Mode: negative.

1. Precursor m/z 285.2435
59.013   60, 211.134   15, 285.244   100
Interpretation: Ion formula probably C17H33O3-.

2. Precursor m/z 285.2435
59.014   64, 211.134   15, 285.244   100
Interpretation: Ion formula probably C17H33O3-.

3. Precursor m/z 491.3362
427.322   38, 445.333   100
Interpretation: Fragments: 445.333 C28H45O4-, 427.322 C28H43O3-. Ion formula probably C29H47O6-.

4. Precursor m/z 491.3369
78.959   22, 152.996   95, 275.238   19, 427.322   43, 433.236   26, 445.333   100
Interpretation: Mass differences fit CH2O2 to 445.333, CH2O2 + H2O to 427.322. Formula: undetermined. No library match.

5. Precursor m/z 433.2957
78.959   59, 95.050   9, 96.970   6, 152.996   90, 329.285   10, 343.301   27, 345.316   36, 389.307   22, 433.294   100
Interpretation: Mass differences fit CO2 to 389.307. Fragments with one fitting formula: 95.050 C6H7O-. Formula: undetermined. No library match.

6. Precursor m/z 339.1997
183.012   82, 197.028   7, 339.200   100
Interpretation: Peaks explained: 197.028 C9H9O3S-, 183.012 C8H7O3S-. Likely formula C19H32O3S ([M-H]-, ion C19H31O3S-). Class: Benzene and substituted derivatives.

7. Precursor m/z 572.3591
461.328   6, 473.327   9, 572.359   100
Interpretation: Likely formula C33H51NO7 ([M-H]-, ion C33H50NO7-). This scan alone may not settle the call.

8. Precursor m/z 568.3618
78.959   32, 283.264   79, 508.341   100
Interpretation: Mass differences fit C2H4O2 to 508.341. Fragments: 508.341 C25H51NO7P-, 283.264 C18H35O2-. [M+HCOO]- of LPC 18:0, C26H54NO7P.

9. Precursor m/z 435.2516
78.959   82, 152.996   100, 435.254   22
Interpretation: Fragments: 152.996 C3H6O5P-, 78.959 O3P-. Likely formula C21H41O7P ([M-H]-, ion C21H40O7P-). Class: Glycerophospholipids.

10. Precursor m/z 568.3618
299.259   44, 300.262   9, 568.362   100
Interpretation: Probably LPC 18:0, C26H54NO7P, as [M+HCOO]-. This scan alone may not settle the call.

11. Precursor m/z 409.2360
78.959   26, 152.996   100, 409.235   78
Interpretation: Fragment formulas: 152.996 C3H6O5P-, 78.959 O3P-. Probably LPA 16:0, C19H39O7P, as [M-H]-.

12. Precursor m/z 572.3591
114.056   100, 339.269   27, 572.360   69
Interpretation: Fragment formulas: 339.269 C24H35O-, 114.056 C5H8NO2-. Likely formula C33H51NO7 ([M-H]-, ion C33H50NO7-).
Possible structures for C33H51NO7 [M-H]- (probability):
CC(=O)OC1CCC2(C)C(C1)C(OC(C)=O)CC1C3CCC(C(C)CCC(=O)N4CCCC4C(=O)O)C3(C)CCC12 (in silico): 0.04
CC(=O)OC1CCC2(C)C(C1)CC(OC(C)=O)C1C2CCC2(C)C(C(C)CCC(=O)N3CCCC3C(=O)O)CCC12 (in silico): 0.03
CC(=O)OC1CCC2(C)C(CCC3C2CC(OC(C)=O)C2(C)C(C(C)CCC(=O)N4CCCC4C(=O)O)CCC32)C1 (in silico): 0.03
something else: 0.90

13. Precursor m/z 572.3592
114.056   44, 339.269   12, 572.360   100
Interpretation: Fragment formulas: 339.269 C24H35O-, 114.056 C5H8NO2-. Likely formula C33H51NO7 ([M-H]-, ion C33H50NO7-).
Possible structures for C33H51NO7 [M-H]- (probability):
CC(=O)OC1CCC2(C)C(C1)C(OC(C)=O)CC1C3CCC(C(C)CCC(=O)N4CCCC4C(=O)O)C3(C)CCC12 (in silico): 0.04
CC(=O)OC1CCC2(C)C(C1)CC(OC(C)=O)C1C2CCC2(C)C(C(C)CCC(=O)N3CCCC3C(=O)O)CCC12 (in silico): 0.03
CC(=O)OC1CCC2(C)C(CCC3C2CC(OC(C)=O)C2(C)C(C(C)CCC(=O)N4CCCC4C(=O)O)CCC32)C1 (in silico): 0.03
something else: 0.90

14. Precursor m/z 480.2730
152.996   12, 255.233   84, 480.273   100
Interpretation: Peaks explained: 255.233 C16H31O2-, 152.996 C3H6O5P-. Likely formula C22H44NO8P ([M-H]-, ion C22H43NO8P-).
Possible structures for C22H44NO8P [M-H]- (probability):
CCCCCCCCCCCCCCCC(=O)OCC(O)COP(=O)(O)OCCNC=O (in silico): 0.10
CCCCCCCCCCCCCCCC(=O)OCC(COP(=O)(O)OCCN)OC=O (in silico): 0.07
something else: 0.83

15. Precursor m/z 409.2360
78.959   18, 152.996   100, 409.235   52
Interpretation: Fragments: 152.996 C3H6O5P-, 78.959 O3P-. Probably LPA 16:0, C19H39O7P, as [M-H]-.
